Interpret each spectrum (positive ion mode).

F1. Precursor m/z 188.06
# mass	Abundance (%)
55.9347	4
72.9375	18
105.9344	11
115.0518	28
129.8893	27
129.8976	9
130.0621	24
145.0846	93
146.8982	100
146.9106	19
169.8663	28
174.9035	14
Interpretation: Likely inorganic or metal-containing ion. This scan alone may not settle the call. Eluted at 537 s.

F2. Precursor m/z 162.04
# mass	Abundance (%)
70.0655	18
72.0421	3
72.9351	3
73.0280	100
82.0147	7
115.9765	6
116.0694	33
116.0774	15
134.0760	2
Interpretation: Fragments with one fitting formula: 73.0280 C3H5O2+. No confident formula. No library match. Eluted at 536 s.

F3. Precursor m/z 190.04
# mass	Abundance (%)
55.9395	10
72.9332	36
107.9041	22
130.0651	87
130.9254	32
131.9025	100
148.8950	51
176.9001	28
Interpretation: Likely inorganic or metal-containing ion. This scan alone may not settle the call. Eluted at 537 s.

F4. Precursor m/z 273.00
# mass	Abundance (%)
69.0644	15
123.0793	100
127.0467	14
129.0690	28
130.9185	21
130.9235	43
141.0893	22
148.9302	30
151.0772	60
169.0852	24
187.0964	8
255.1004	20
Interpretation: Likely inorganic or metal-containing ion. This scan alone may not settle the call. Eluted at 536 s.

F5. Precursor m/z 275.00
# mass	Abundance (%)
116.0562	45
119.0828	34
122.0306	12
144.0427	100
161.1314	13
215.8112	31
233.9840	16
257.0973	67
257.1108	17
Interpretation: Likely inorganic or metal-containing ion. This scan alone may not settle the call. Eluted at 536 s.

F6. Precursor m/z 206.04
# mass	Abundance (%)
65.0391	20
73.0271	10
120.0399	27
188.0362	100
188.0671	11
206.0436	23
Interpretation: Likely inorganic or metal-containing ion. This scan alone may not settle the call. Eluted at 537 s.

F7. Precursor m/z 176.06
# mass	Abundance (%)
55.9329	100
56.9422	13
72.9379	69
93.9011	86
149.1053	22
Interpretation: Likely inorganic or metal-containing ion. This scan alone may not settle the call. Eluted at 536 s.

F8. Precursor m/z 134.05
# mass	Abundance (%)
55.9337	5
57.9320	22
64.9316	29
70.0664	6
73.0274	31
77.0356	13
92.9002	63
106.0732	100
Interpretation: Likely inorganic or metal-containing ion. This scan alone may not settle the call. Eluted at 537 s.

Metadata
Species: Mus musculus
Acquired on: ABI Sciex 5600 TripleTOF
Genotype: Ahr knockout (Ahr-/-)
Material: serum
Treatment: none (chow diet)
Sample: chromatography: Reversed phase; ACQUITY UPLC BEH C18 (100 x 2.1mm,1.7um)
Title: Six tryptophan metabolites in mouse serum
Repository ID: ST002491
